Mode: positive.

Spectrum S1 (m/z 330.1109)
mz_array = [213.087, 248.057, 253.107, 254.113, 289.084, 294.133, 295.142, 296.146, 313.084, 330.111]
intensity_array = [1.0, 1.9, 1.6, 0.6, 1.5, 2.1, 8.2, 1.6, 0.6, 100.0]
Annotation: Tentative composition C16H17ClN5O+. (p = 0.63). Elutes at 3.1 min.
Peak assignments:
  330.111 C16H17ClN5O+ (precursor)
  313.084 C16H14ClN4O+
  294.133 C16H16N5O+
  289.084 C14H14ClN4O+
  253.107 C14H13N4O+
  248.057 C12H11ClN3O+

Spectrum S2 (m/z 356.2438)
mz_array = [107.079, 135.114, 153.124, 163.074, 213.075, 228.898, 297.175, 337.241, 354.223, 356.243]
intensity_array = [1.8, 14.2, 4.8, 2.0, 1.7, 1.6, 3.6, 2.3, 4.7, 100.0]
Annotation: Tentative composition C19H34NO5+. This scan alone may not settle the call. Elutes at 3.2 min.

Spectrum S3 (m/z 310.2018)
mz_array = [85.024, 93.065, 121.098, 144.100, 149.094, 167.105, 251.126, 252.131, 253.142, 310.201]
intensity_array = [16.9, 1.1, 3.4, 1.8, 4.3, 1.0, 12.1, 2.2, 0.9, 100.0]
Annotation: Tentative composition C17H28NO4+. This scan alone may not settle the call. Elutes at 3.1 min.

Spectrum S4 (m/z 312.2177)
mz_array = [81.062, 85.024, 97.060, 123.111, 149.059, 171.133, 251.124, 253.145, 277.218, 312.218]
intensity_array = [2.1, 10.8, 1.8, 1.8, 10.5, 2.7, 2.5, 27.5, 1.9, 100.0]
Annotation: Tentative composition C17H30NO4+. This scan alone may not settle the call. Elutes at 3.3 min.

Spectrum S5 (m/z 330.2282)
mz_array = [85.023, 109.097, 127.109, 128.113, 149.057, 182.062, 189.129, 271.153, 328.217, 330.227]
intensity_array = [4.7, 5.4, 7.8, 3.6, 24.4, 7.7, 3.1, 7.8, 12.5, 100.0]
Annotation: Composition C17H32NO5+; not identified further. This scan alone may not settle the call. Elutes at 3.0 min.

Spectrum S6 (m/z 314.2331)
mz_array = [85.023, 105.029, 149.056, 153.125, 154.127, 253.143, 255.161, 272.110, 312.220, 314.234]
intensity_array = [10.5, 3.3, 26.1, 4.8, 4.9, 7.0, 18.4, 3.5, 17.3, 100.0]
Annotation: Composition C17H32NO4+; not identified further. This scan alone may not settle the call. Elutes at 3.3 min.

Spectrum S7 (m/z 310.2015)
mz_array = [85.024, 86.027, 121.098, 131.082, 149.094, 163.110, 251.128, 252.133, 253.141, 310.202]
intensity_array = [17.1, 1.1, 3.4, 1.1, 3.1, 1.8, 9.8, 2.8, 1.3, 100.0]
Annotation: Tentative composition C17H28NO4+. This scan alone may not settle the call. Elutes at 3.1 min.

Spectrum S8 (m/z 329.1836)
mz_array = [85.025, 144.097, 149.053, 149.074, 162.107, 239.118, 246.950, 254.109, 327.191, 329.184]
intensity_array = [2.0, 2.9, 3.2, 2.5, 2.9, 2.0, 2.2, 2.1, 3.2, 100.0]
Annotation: Tentative composition C17H26N2NaO3+. This ion alone may not settle the call. Elutes at 3.2 min.

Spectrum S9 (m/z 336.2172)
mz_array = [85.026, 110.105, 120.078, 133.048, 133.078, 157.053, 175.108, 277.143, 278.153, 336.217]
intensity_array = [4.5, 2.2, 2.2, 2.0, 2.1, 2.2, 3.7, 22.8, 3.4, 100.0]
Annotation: Composition C19H30NO4+; not identified further. This scan alone may not settle the call. (p = 0.97). Elutes at 3.2 min.
Peak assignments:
  336.217 C19H30NO4+ (precursor)
  277.143 C16H21O4+
  133.048 C5H9O4+

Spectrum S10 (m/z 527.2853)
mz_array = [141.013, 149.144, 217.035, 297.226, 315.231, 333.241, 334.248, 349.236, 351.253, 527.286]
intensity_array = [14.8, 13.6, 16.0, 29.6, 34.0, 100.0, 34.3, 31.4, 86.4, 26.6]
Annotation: Tentative composition C27H43O10+. This ion alone may not settle the call. (p = 0.52). Elutes at 3.1 min.
Peak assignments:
  527.286 C27H43O10+ (precursor)
  351.253 C21H35O4+
  349.236 C21H33O4+
  333.241 C21H33O3+
  315.231 C21H31O2+
  217.035 C8H9O7+

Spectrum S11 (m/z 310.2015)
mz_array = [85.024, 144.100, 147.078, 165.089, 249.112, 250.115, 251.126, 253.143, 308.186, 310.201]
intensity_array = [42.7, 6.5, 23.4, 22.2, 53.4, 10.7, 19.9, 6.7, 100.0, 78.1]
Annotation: Tentative composition C15H29NNaO4+. This ion alone may not settle the call. Elutes at 3.0 min.

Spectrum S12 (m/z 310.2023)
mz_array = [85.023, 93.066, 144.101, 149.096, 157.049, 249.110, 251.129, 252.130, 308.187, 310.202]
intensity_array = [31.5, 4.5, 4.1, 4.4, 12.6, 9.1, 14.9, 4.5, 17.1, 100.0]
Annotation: Composition C17H28NO4+; not identified further. Elutes at 3.1 min.

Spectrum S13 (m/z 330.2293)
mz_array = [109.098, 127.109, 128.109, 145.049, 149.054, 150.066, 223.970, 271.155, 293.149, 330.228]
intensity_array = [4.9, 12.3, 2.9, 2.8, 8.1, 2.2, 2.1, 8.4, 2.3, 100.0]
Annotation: Composition C17H32NO5+; not identified further. This scan alone may not settle the call. Elutes at 3.0 min.

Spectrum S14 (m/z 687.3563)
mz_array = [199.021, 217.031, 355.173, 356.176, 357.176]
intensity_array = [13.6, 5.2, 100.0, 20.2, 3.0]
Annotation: Tentative composition C32H56NaO14+. (p = 0.86). Elutes at 3.3 min.
Peak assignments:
  217.031 C6H10NaO7+
  199.021 C6H8NaO6+

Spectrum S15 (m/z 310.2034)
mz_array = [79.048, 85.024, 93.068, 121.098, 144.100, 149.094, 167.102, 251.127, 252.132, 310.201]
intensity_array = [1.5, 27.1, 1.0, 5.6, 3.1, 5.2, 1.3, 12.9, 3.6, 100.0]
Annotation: Tentative composition C17H28NO4+. This scan alone may not settle the call. Elutes at 3.1 min.

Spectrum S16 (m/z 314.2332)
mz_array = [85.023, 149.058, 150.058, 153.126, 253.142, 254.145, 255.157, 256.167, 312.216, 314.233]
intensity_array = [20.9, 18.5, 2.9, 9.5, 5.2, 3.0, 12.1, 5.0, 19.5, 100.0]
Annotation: Composition C17H32NO4+; not identified further. This scan alone may not settle the call. Elutes at 3.3 min.

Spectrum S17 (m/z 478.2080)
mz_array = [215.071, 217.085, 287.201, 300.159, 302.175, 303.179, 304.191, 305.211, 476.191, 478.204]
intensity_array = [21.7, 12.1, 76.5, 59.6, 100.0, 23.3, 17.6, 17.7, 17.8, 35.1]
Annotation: Losses from the precursor: C6H8O6 to 302.175. Ranked ion formulas (unconfirmed): C24H32NO9+ (89% of fragment height). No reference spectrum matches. Elutes at 3.2 min.

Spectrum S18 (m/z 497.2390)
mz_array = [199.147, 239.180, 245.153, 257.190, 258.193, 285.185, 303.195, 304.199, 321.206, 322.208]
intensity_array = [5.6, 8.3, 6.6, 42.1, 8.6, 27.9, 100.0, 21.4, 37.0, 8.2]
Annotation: Ion C25H37O10+, likely [M+H]+ of C25H36O10; structure open. (p = 0.89). Elutes at 2.9 min.
Peak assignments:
  321.206 C19H29O4+
  303.195 C19H27O3+
  285.185 C19H25O2+
  257.190 C18H25O+
  245.153 C16H21O2+
  239.180 C18H23+
  199.147 C15H19+
Chance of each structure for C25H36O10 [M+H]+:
  Atractyligenin 2-glucuronide, C=C1C2CCC3C4(C)CC(OC5OC(C(=O)O)C(O)C(O)C5O)CC(C(=O)O)C4CCC3(C2)C1O: 0.12
  not listed: 0.88

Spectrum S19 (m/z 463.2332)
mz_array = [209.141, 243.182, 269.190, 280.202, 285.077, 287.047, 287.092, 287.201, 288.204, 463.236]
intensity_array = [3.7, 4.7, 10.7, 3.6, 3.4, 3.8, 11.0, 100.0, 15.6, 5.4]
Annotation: Tentative composition C25H35O8+. (p = 0.53). Elutes at 3.2 min.
Peak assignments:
  463.236 C25H35O8+ (precursor)
  287.201 C19H27O2+
  287.092 C16H15O5+
  269.190 C19H25O+
Chance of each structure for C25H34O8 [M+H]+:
  CC12CCC3C(CC=C4C=C(OC5OC(C(=O)O)C(O)C(O)C5O)CCC43C)C1CCC2=O: 0.21
  not listed: 0.79

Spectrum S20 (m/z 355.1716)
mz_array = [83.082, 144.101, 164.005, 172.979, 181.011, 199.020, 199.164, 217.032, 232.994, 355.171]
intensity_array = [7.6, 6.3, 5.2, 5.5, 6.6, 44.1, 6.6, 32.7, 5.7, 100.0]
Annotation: Ion C16H28NaO7+, likely [M+Na]+ of C16H28O7; structure open. Class: Organooxygen compounds. This scan alone may not settle the call. (p = 0.93). Elutes at 3.3 min.
Peak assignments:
  355.171 C16H28NaO7+ (precursor)
  199.020 C6H8NaO6+
Chance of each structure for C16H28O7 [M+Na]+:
  CC1CCC(C(C)C)C(OC2OC(C(=O)O)C(O)C(O)C2O)C1: 0.37
  not listed: 0.63

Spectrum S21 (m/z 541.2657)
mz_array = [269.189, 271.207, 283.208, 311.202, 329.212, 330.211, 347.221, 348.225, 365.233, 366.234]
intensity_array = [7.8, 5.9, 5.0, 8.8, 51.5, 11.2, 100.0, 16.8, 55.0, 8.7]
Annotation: Tentatively CC12CCC(OC3OC(C(=O)O)C(O)C(O)C3O)CC1CCC1C2C(=O)CC2(C)C1CCC2(O)C(=O)CO or a related isomer (C27H40O11, [M+H]+). Class: Steroids and steroid derivatives. (p = 0.50). Elutes at 3.1 min.
Peak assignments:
  365.233 C21H33O5+
  347.221 C21H31O4+
  329.212 C21H29O3+
  271.207 C19H27O+
  269.189 C19H25O+
Chance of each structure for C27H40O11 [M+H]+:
  CC12CCC(OC3OC(C(=O)O)C(O)C(O)C3O)CC1CCC1C2C(=O)CC2(C)C1CCC2(O)C(=O)CO: 0.39
  CC12CCC(O)CC1CCC1C2C(=O)CC2(C)C1CCC2(O)C(=O)COC1OC(C(=O)O)C(O)C(O)C1O: 0.25
  not listed: 0.36

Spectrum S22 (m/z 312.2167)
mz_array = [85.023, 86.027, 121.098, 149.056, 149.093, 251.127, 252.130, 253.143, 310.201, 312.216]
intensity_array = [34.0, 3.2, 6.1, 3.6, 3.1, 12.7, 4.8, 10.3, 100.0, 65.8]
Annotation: Composition C17H30NO4+; not identified further. Elutes at 3.2 min.

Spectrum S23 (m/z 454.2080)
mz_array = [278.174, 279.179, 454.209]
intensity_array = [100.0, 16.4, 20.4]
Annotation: Ion C22H32NO9+, likely [M+H]+ of C22H31NO9; structure open. This scan alone may not settle the call. (p = 0.89). Elutes at 2.9 min.
Peak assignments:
  454.209 C22H32NO9+ (precursor)
  278.174 C16H24NO3+
Chance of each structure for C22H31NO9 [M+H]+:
  O=C(O)C1OC(Oc2cc(CCCCC(=O)N3CCCCC3)ccc2O)C(O)C(O)C1O (in silico): 0.07
  O=C(O)C1OC(Oc2ccc(CCCCC(=O)N3CCCCC3)cc2O)C(O)C(O)C1O (in silico): 0.07
  not listed: 0.86

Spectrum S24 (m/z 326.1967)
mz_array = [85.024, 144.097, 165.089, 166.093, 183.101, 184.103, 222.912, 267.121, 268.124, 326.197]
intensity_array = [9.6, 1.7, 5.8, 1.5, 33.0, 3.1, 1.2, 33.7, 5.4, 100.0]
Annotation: Tentative composition C17H28NO5+. (p = 0.88). Elutes at 3.2 min.
Peak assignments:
  326.197 C17H28NO5+ (precursor)
  267.121 C14H19O5+
  183.101 C10H15O3+
  165.089 C10H13O2+

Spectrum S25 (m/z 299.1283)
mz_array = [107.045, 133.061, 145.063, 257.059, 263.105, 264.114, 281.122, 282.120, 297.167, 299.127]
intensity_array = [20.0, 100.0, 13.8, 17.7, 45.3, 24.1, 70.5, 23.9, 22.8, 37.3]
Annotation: Composition C18H19O4+; not identified further. Elutes at 2.9 min.

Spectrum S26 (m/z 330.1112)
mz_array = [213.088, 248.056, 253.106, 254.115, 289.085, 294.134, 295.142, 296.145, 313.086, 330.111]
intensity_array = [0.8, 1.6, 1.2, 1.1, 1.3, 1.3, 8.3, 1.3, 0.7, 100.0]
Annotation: Tentative composition C16H17ClN5O+. (p = 0.63). Elutes at 3.1 min.
Peak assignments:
  330.111 C16H17ClN5O+ (precursor)
  313.086 C16H14ClN4O+
  294.134 C16H16N5O+
  289.085 C14H14ClN4O+
  253.106 C14H13N4O+
  248.056 C12H11ClN3O+

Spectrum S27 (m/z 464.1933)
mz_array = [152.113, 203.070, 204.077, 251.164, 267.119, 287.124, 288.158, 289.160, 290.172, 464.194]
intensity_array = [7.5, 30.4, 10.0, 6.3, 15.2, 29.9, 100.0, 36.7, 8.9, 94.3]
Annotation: Ion C23H30NO9+, likely [M+H]+ of C23H29NO9; structure open. This scan alone may not settle the call. (p = 0.87). Elutes at 3.0 min.
Peak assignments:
  464.194 C23H30NO9+ (precursor)
  290.172 C17H24NO3+
  288.158 C17H22NO3+
  287.124 C17H19O4+
  267.119 C14H19O5+
  251.164 C15H23O3+
  203.070 C12H11O3+
Chance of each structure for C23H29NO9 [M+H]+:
  COc1cc(C=CC=CC(=O)N2CCCCC2)ccc1OC1OC(C(=O)O)C(O)C(O)C1O (in silico): 0.16
  not listed: 0.84

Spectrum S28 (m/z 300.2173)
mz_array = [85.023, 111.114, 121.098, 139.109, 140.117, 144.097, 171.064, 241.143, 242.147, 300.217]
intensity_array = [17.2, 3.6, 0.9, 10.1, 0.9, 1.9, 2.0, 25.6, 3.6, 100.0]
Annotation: Tentative composition C16H30NO4+. This scan alone may not settle the call. Elutes at 3.1 min.

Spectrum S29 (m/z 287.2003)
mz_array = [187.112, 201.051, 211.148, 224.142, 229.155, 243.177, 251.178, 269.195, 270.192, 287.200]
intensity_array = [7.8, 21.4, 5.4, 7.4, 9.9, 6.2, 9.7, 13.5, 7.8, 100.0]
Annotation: Tentative composition C19H27O2+. Elutes at 3.2 min.

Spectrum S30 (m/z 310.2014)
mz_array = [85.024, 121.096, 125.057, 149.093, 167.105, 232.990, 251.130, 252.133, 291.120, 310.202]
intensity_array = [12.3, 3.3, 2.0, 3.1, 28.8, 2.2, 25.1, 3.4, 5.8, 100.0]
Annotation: Tentative composition C17H28NO4+. This scan alone may not settle the call. Elutes at 3.0 min.

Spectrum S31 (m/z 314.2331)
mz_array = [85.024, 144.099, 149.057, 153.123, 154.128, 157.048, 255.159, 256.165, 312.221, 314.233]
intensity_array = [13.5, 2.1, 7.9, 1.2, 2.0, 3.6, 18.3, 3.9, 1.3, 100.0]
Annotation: Composition C17H32NO4+; not identified further. This scan alone may not settle the call. Elutes at 3.3 min.

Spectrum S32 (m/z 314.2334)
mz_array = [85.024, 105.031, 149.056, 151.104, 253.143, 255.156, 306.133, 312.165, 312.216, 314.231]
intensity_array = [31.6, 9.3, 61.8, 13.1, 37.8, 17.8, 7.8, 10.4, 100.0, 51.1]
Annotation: Composition C17H32NO4+; not identified further. This scan alone may not settle the call. Elutes at 3.2 min.

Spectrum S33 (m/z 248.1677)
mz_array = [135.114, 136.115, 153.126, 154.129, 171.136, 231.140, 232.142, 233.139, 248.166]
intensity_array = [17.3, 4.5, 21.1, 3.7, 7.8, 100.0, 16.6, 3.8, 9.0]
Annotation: Tentative composition C12H26NO2S+. (p = 0.80). Elutes at 3.3 min.
Peak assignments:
  248.166 C12H26NO2S+ (precursor)
  231.140 C12H23O2S+
  171.136 C10H19O2+
  153.126 C10H17O+

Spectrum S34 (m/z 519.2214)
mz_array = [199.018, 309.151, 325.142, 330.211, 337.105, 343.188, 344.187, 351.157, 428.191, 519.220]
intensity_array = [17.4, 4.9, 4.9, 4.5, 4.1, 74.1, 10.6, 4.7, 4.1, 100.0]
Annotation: Tentative composition C25H36NaO10+. This scan alone may not settle the call. (p = 0.79). Elutes at 3.0 min.
Peak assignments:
  519.220 C25H36NaO10+ (precursor)
  325.142 C18H22NaO4+
  309.151 C13H25O8+

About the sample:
Sample origin: Homo sapiens
Acquired on: maXis
Sample: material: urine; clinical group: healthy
Study: DrugMetabolism
